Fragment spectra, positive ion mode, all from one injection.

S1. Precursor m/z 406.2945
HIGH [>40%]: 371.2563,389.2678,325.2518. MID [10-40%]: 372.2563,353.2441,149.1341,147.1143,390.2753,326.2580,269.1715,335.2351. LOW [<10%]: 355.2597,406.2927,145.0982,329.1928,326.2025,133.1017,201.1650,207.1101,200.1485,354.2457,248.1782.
Likely formula C24H36O4 ([M+NH4]+, ion C24H40NO4+). This scan alone may not settle the call. Eluted at 5.1 min.
Structure candidates for C24H36O4 [M+NH4]+, most likely first: 3,12-Diketocholanic acid, CC(CCC(=O)O)C1CCC2C3CCC4CC(=O)CCC4(C)C3CC(=O)C12C: 30%; 3,7-Diketocholanic acid, CC(CCC(=O)O)C1CCC2C3C(=O)CC4CC(=O)CCC4(C)C3CCC12C: 11%; 3,6-Diketocholanic acid, CC(CCC(=O)O)C1CCC2C3CC(=O)C4CC(=O)CCC4(C)C3CCC12C: 3%; CC(CCC(=O)O)C1CCC2C3CCC4CCCC(=O)C4(C)C3CC(=O)C12C: 3%; something else: 53%
Peak assignments: 406.2927 = C24H40NO4+ (precursor); 390.2753 = C24H38O4+•; 389.2678 = C24H37O4+ (loss of NH3); 371.2563 = C24H35O3+ (loss of H2O + NH3); 335.2351 = C24H31O+ (loss of H9NO3); 325.2518 = C23H33O+ (loss of CH7NO3); 133.1017 = C10H13+

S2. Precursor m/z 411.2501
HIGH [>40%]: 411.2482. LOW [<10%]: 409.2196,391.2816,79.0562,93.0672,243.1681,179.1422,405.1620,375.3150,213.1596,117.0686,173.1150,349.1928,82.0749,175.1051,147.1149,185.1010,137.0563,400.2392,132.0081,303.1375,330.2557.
Ion formula probably C24H36NaO4+. Eluted at 5.1 min.

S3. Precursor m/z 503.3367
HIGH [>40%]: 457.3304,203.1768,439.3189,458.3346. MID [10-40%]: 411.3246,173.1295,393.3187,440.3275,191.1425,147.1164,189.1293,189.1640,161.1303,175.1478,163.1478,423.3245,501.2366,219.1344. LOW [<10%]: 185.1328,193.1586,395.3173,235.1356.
[M+H]+ of C30H46O6; probably Medicagenic acid, CC1(C)CCC2(C(=O)O)CCC3(C)C(=CCC4C5(C)CC(O)C(O)C(C)(C(=O)O)C5CCC43C)C2C1 or a near isomer. Eluted at 5.2 min.
Structure candidates for C30H46O6 [M+H]+, most likely first: Medicagenic acid, CC1(C)CCC2(C(=O)O)CCC3(C)C(=CCC4C5(C)CC(O)C(O)C(C)(C(=O)O)C5CCC43C)C2C1: 47%; CC1CCC2(C(=O)O)CCC3(C(=O)O)C(=CCC4C5(C)CC(O)C(O)C(C)(C)C5CCC43C)C2C1C: 5%; CC1CCC2(C(=O)O)CCC3(C)C(=CCC4C5(C)CC(O)C(O)C(C)(C(=O)O)C5CCC43C)C2C1C (in silico): 3%; something else: 45%
Peak assignments: 457.3304 = C29H45O4+ (loss of CH2O2); 440.3275 = C29H44O3+•; 439.3189 = C29H43O3+ (loss of CH2O2 + H2O); 423.3245 = C29H43O2+ (loss of CH4O4); 411.3246 = C28H43O2+ (loss of C2H4O4); 395.3173 = C24H43O4+; 193.1586 = C13H21O+; 191.1425 = C13H19O+; 189.1640 = C14H21+; 185.1328 = C14H17+; 175.1478 = C13H19+; 163.1478 = C12H19+; 147.1164 = C11H15+

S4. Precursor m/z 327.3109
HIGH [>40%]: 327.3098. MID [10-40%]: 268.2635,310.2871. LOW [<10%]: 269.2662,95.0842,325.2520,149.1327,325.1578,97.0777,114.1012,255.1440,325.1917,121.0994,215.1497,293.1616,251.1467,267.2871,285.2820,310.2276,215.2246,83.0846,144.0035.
Ion formula probably C18H39N4O+. Eluted at 5.1 min.
Structure candidates for C18H38N4O [M+H]+, most likely first: N-[4-(diaminomethylideneamino)butyl]tridecanamide, CCCCCCCCCCCCC(=O)NCCCCNC(=N)N (in silico): 8%; 5-(diaminomethylideneamino)-N-dodecylpentanamide, CCCCCCCCCCCCNC(=O)CCCCN=C(N)N: 6%; N-[3-(diaminomethylideneamino)propyl]tetradecanamide, CCCCCCCCCCCCCC(=O)NCCCN=C(N)N: 5%; something else: 81%
Peak assignments: 327.3098 = C18H39N4O+ (precursor); 268.2635 = C17H34NO+ (loss of CH5N3); 149.1327 = C11H17+; 83.0846 = C6H11+

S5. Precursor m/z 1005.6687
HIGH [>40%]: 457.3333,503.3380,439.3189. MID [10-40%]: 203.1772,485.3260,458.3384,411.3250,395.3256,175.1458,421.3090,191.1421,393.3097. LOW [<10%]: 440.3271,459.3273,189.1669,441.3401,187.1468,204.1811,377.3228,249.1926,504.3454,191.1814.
Composition C60H93O12+; not identified further. Eluted at 5.2 min.

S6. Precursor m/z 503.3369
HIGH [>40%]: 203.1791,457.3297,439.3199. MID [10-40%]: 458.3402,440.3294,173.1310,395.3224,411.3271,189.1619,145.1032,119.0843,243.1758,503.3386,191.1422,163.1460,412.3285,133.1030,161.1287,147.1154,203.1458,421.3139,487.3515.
Likely Medicagenic acid, CC1(C)CCC2(C(=O)O)CCC3(C)C(=CCC4C5(C)CC(O)C(O)C(C)(C(=O)O)C5CCC43C)C2C1 (C30H46O6, [M+H]+). Eluted at 5.2 min.
Structure candidates for C30H46O6 [M+H]+, most likely first: Medicagenic acid, CC1(C)CCC2(C(=O)O)CCC3(C)C(=CCC4C5(C)CC(O)C(O)C(C)(C(=O)O)C5CCC43C)C2C1: 77%; CC1CCC2(C(=O)O)CCC3(C(=O)O)C(=CCC4C5(C)CC(O)C(O)C(C)(C)C5CCC43C)C2C1C: 5%; something else: 18%
Peak assignments: 503.3386 = C30H47O6+ (precursor); 458.3402 = C29H46O4+•; 457.3297 = C29H45O4+ (loss of CH2O2); 440.3294 = C29H44O3+•; 439.3199 = C29H43O3+ (loss of CH2O2 + H2O); 411.3271 = C28H43O2+ (loss of C2H4O4); 203.1791 = C15H23+; 191.1422 = C13H19O+; 173.1310 = C13H17+; 119.0843 = C9H11+

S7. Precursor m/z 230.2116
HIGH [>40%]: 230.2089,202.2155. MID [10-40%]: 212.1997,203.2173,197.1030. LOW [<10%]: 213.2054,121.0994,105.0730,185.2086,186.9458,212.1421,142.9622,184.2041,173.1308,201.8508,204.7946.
Mass differences fit H2O to 212.1997, CO to 202.2155. Tentative formulas, best first: C13H28NO2+, score 0.74. If right, neutral C13H27NO2, [M+H]+. Under C13H28NO2+: fragment formulas: 212.1997 C13H26NO+, 202.2155 C12H28NO+. Eluted at 5.2 min.

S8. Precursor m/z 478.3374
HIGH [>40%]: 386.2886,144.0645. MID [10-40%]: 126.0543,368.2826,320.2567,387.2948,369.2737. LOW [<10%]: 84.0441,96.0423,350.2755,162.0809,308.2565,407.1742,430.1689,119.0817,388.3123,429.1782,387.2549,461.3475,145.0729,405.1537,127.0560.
By mass alone: 144.0645 C6H10NO3+, 84.0441 C4H6NO+. Eluted at 5.1 min.

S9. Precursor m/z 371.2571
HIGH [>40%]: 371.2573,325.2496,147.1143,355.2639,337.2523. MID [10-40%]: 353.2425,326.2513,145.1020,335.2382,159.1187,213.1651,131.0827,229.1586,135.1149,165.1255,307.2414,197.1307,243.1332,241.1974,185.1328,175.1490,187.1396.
Composition C24H35O3+; not identified further. This scan alone may not settle the call. Eluted at 5.1 min.

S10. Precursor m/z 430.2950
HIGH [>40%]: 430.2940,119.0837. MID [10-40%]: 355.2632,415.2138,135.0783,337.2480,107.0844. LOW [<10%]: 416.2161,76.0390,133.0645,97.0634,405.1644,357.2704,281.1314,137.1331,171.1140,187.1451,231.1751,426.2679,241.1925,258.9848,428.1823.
Ion formula probably C26H40NO4+. Eluted at 5.1 min.

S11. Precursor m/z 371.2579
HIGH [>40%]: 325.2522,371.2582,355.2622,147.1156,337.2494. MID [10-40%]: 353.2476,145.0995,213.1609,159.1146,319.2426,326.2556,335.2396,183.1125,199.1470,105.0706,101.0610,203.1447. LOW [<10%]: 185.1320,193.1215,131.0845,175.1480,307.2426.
Composition C24H35O3+; not identified further. Eluted at 5.1 min.

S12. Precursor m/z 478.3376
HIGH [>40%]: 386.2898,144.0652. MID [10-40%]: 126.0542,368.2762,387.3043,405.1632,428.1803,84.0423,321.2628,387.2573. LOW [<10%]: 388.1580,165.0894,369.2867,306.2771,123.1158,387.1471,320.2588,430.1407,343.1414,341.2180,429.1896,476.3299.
By mass alone: 144.0652 C6H10NO3+, 123.1158 C9H15+. Eluted at 5.1 min.

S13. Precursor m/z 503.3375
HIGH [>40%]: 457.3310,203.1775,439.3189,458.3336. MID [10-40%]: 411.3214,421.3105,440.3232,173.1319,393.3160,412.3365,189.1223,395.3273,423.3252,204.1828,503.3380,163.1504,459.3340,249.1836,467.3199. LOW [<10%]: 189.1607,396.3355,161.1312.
Composition C30H47O6+; not identified further. This scan alone may not settle the call. Eluted at 5.2 min.

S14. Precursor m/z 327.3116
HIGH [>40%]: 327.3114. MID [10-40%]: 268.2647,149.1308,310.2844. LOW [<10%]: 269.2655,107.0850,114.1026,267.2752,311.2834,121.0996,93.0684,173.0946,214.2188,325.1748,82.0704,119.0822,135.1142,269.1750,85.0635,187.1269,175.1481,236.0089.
Composition C18H39N4O+; not identified further. This scan alone may not settle the call. Eluted at 5.2 min.

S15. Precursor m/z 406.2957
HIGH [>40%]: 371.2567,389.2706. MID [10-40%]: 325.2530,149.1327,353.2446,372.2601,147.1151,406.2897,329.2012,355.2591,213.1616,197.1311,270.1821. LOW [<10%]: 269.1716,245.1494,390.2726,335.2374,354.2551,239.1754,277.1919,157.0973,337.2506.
Likely formula C24H36O4 ([M+NH4]+, ion C24H40NO4+). This scan alone may not settle the call. Eluted at 5.1 min.
Structure candidates for C24H36O4 [M+NH4]+, most likely first: 3,12-Diketocholanic acid, CC(CCC(=O)O)C1CCC2C3CCC4CC(=O)CCC4(C)C3CC(=O)C12C: 22%; 3,7-Diketocholanic acid, CC(CCC(=O)O)C1CCC2C3C(=O)CC4CC(=O)CCC4(C)C3CCC12C: 10%; CC(C=CC(=O)O)C1CCC2C3C(=O)CC4CC(O)CCC4(C)C3CCC12C: 3%; something else: 65%
Peak assignments: 406.2897 = C24H40NO4+ (precursor); 371.2567 = C24H35O3+ (loss of H2O + NH3); 353.2446 = C24H33O2+ (loss of 2 H2O + NH3); 335.2374 = C24H31O+ (loss of H9NO3); 325.2530 = C23H33O+ (loss of CH7NO3); 197.1311 = C15H17+; 149.1327 = C11H17+

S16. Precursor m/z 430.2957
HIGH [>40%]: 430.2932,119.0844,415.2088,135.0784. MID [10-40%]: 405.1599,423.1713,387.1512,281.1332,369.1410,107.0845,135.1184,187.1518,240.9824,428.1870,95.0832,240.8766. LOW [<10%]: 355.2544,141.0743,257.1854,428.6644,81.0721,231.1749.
Ion formula probably C26H40NO4+. Much of the strong signal is not assigned to this ion. Eluted at 5.2 min.

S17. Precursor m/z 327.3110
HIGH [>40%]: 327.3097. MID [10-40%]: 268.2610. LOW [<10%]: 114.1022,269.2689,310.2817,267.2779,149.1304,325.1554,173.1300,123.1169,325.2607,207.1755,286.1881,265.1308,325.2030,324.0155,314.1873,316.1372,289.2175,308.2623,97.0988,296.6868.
Ion formula probably C18H39N4O+. Eluted at 5.1 min.
Structure candidates for C18H38N4O [M+H]+, most likely first: N-[4-(diaminomethylideneamino)butyl]tridecanamide, CCCCCCCCCCCCC(=O)NCCCCNC(=N)N (in silico): 11%; N-[3-(diaminomethylideneamino)propyl]tetradecanamide, CCCCCCCCCCCCCC(=O)NCCCN=C(N)N: 3%; something else: 86%
Peak assignments: 327.3097 = C18H39N4O+ (precursor); 269.2689 = C15H33N4+ (loss of C3H6O); 267.2779 = C17H35N2+ (loss of CH4N2O); 123.1169 = C9H15+; 114.1022 = C5H12N3+

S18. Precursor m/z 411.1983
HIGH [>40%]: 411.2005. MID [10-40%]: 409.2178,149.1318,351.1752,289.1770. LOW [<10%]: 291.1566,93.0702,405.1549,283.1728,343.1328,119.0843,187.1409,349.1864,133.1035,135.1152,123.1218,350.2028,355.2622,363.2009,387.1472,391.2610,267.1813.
Ion formula probably C19H32NaO8+. Eluted at 5.2 min.
Peak assignments: 411.2005 = C19H32NaO8+ (precursor); 363.2009 = C17H31O8+ (loss of C2HNa); 351.1752 = C17H28NaO6+ (loss of C2H4O2); 349.1864 = C16H29O8+ (loss of C3H3Na); 289.1770 = C16H26NaO3+; 283.1728 = C12H27O7+; 267.1813 = C12H27O6+; 149.1318 = C11H17+; 119.0843 = C9H11+; 93.0702 = C7H9+

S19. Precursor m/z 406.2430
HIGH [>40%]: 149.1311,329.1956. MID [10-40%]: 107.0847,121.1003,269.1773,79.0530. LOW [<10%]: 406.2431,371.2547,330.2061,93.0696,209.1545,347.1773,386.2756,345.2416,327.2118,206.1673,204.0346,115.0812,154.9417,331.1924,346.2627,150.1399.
Ion formula probably C19H36NO8+. This scan alone may not settle the call. Eluted at 5.2 min.

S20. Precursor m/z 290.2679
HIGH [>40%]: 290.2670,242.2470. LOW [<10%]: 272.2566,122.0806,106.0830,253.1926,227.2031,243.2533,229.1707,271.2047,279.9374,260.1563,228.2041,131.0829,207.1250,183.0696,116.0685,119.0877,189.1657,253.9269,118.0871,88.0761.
Ion formula probably C16H36NO3+. Eluted at 5.2 min.
Peak assignments: 290.2670 = C16H36NO3+ (precursor); 272.2566 = C16H34NO2+ (loss of H2O); 242.2470 = C15H32NO+ (loss of CH4O2); 122.0806 = C4H12NO3+; 118.0871 = C5H12NO2+; 88.0761 = C4H10NO+

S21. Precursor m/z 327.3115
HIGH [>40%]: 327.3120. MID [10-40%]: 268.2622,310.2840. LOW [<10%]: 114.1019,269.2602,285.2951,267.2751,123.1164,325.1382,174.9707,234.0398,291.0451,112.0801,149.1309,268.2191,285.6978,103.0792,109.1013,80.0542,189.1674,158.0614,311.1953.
Likely formula C18H38N4O ([M+H]+, ion C18H39N4O+). Eluted at 5.2 min.
Structure candidates for C18H38N4O [M+H]+, most likely first: 5-(diaminomethylideneamino)-N-dodecylpentanamide, CCCCCCCCCCCCNC(=O)CCCCN=C(N)N: 11%; N-[3-(diaminomethylideneamino)propyl]tetradecanamide, CCCCCCCCCCCCCC(=O)NCCCN=C(N)N: 7%; N-[4-(diaminomethylideneamino)butyl]tridecanamide, CCCCCCCCCCCCC(=O)NCCCCNC(=N)N (in silico): 5%; something else: 77%
Peak assignments: 327.3120 = C18H39N4O+ (precursor); 310.2840 = C18H36N3O+ (loss of NH3); 268.2622 = C17H34NO+ (loss of CH5N3); 123.1164 = C9H15+; 114.1019 = C5H12N3+; 109.1013 = C8H13+

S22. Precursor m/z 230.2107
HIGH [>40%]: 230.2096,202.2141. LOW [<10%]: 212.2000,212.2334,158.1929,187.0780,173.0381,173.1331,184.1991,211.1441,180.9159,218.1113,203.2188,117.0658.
Ion formula probably C13H28NO2+. Eluted at 5.1 min.

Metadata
Organism: Homo sapiens
MS platform: maXis
Study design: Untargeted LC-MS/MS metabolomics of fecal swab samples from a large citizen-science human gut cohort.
Material: feces
Extract: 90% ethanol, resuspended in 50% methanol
Data set: AmericanGut3K dataset
Keywords: Fecal
